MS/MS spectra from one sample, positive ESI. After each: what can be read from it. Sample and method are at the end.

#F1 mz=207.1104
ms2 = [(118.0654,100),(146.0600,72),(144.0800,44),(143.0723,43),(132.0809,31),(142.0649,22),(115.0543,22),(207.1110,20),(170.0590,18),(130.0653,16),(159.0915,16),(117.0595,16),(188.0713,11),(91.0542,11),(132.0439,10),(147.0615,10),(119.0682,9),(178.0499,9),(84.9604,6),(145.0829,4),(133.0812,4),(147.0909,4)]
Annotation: Composition C9H16N2NaO2+; not identified further. Another ion of the same compound would help confirm this. Much of the strong signal is not assigned to this ion. Retention time: 0.7 min.

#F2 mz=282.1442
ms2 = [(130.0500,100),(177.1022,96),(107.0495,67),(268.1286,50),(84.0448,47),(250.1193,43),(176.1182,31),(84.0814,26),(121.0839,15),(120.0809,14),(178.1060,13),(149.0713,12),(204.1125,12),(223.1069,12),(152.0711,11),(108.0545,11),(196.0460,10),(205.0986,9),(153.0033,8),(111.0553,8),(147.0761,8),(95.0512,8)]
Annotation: Ion formula probably C13H20N3O4+. A better scan would help confirm this. Retention time: 0.8 min.
Peaks: 268.1286: C12H18N3O4+; 250.1193: C12H16N3O3+; 223.1069: C11H15N2O3+; 205.0986: C11H13N2O2+; 204.1125: C11H14N3O+; 177.1022: C10H13N2O+; 176.1182: C10H14N3+; 152.0711: C8H10NO2+; 149.0713: C8H9N2O+; 147.0761: C5H11N2O3+; 130.0500: C5H8NO3+; 120.0809: C8H10N+; 111.0553: C5H7N2O+; 107.0495: C7H7O+; 84.0814: C5H10N+; 84.0448: C4H6NO+

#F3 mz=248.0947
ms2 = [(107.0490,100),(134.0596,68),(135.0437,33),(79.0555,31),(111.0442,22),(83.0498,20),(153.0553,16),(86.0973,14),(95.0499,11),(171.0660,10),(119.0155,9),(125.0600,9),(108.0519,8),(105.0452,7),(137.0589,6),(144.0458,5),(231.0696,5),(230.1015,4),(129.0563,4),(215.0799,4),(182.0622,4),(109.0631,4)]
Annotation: Ion formula probably C10H18NO4S+. A better scan would help confirm this. Retention time: 0.9 min.
Peaks: 231.0696: C10H15O4S+; 171.0660: C8H11O4+; 153.0553: C8H9O3+; 137.0589: C8H9O2+; 135.0437: C8H7O2+; 134.0596: C8H8NO+; 125.0600: C7H9O2+; 119.0155: C4H7O2S+; 111.0442: C6H7O2+; 107.0490: C7H7O+; 95.0499: C6H7O+; 86.0973: C5H12N+; 83.0498: C5H7O+

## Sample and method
Sample origin: Homo sapiens
Instrument: impact
Run details: method: C18 RP-UHPLC, positive mode, Bruker Maxis Impact; material: Urine; clinical group: type 1 diabetes
Project: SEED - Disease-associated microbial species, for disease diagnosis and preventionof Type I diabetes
